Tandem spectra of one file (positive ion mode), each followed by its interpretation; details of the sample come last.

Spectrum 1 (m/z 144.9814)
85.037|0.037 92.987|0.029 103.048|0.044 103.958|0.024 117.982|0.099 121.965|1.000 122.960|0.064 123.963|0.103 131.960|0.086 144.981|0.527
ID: Likely inorganic or metal-containing ion. RT 12.7 min.

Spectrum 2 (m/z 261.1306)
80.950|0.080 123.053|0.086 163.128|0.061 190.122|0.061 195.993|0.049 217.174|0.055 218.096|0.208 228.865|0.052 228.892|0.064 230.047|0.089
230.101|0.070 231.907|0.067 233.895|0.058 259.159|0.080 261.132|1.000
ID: Likely inorganic or metal-containing ion. This scan alone may not settle the call. RT 11.9 min.

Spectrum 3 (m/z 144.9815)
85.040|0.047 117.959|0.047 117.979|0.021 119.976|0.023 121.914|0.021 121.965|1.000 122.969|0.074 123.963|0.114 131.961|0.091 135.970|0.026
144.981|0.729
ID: Likely inorganic or metal-containing ion. RT 12.2 min.

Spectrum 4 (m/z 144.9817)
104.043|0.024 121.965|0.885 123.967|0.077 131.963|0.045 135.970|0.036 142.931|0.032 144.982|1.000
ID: Tentative composition C2H7ClO3P+. This scan alone may not settle the call. RT 12.1 min.

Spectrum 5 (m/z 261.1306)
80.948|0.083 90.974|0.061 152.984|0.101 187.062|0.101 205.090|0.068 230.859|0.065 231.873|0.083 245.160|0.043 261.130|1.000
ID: Likely inorganic or metal-containing ion. This scan alone may not settle the call. RT 11.8 min.

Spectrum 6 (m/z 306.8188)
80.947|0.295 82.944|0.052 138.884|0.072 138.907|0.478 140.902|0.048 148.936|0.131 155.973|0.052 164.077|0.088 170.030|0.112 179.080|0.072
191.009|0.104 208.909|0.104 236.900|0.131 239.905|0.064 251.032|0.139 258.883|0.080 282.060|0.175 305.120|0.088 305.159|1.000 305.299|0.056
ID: Likely inorganic or metal-containing ion. This scan alone may not settle the call. RT 12.5 min.

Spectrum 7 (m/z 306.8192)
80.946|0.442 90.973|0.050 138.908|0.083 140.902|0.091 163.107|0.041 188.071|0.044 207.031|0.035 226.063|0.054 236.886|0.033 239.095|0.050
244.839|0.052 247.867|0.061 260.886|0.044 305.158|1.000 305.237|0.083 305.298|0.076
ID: Likely inorganic or metal-containing ion. This scan alone may not settle the call. RT 12.4 min.

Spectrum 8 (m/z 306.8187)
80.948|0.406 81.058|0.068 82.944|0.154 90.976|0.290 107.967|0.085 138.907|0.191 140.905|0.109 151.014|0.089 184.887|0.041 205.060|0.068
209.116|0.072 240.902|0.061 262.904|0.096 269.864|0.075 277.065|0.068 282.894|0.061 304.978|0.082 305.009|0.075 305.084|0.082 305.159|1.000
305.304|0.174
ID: Likely inorganic or metal-containing ion. This scan alone may not settle the call. RT 12.7 min.

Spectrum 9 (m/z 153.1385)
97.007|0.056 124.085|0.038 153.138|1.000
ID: Tentative composition C9H17N2+. This scan alone may not settle the call. RT 12.7 min.

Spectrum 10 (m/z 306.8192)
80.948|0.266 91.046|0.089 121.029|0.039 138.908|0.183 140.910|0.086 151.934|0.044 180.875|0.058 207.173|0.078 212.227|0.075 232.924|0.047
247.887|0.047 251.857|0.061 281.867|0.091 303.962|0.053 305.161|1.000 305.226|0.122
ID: Likely inorganic or metal-containing ion. This scan alone may not settle the call. RT 12.3 min.

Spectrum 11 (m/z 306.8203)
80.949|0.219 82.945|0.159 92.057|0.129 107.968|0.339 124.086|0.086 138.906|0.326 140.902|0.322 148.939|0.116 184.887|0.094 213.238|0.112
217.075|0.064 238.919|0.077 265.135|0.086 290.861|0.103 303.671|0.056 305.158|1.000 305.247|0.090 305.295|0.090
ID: Likely inorganic or metal-containing ion. This scan alone may not settle the call. RT 12.0 min.

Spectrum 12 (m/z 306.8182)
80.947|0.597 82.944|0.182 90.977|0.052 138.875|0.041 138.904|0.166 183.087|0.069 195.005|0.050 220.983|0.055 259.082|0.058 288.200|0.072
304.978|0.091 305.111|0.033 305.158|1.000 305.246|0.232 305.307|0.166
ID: Likely inorganic or metal-containing ion. This scan alone may not settle the call. RT 12.3 min.

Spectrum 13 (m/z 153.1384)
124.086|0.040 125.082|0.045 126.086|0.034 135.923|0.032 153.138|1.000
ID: Tentative composition C9H17N2+. RT 12.6 min.

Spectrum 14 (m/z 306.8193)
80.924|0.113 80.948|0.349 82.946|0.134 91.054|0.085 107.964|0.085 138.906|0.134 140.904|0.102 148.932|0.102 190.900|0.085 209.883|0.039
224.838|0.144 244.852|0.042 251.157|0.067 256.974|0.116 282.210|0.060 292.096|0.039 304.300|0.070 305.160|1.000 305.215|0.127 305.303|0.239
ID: Likely inorganic or metal-containing ion. This scan alone may not settle the call. RT 12.0 min.

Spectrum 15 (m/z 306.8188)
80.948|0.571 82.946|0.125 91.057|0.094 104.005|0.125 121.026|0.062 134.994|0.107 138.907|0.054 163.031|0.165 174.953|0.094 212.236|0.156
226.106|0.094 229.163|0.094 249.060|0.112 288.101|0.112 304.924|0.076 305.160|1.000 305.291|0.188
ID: Likely inorganic or metal-containing ion. This scan alone may not settle the call. RT 12.2 min.

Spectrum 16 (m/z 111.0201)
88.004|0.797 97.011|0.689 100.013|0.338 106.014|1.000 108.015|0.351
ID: Tentative composition C2H8O3P+. RT 11.9 min.

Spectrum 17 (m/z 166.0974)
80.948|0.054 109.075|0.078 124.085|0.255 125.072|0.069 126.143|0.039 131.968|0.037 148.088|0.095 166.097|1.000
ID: Tentative composition C8H12N3O+. This scan alone may not settle the call. RT 12.6 min.

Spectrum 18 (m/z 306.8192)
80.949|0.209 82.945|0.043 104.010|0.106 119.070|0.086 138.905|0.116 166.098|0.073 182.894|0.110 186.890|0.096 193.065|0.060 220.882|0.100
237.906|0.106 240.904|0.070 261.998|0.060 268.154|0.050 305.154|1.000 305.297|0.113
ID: Likely inorganic or metal-containing ion. This scan alone may not settle the call. RT 12.0 min.

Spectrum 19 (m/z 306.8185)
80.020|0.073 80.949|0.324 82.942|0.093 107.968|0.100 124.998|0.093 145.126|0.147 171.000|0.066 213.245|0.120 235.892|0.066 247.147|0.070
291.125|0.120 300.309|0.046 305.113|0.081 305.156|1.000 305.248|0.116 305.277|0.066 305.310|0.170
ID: Likely inorganic or metal-containing ion. This scan alone may not settle the call. RT 12.0 min.

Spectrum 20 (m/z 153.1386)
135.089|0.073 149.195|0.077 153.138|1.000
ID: Tentative composition C9H17N2+. This scan alone may not settle the call. RT 12.5 min.

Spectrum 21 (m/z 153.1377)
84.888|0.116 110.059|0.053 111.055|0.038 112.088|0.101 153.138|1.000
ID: Tentative composition C9H17N2+. This scan alone may not settle the call. RT 12.7 min.

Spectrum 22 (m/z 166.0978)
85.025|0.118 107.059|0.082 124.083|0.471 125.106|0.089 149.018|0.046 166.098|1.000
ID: Tentative composition C8H12N3O+. This scan alone may not settle the call. RT 12.4 min.

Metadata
Source: Mus musculus
MS platform: Bruker impact HD (Q-TOF)
Preparation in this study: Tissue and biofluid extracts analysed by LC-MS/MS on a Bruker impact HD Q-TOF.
Time: embryonic day 17.5
Data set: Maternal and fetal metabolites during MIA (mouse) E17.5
Keywords: Microbiome, pregnancy, fetomaternal
MassIVE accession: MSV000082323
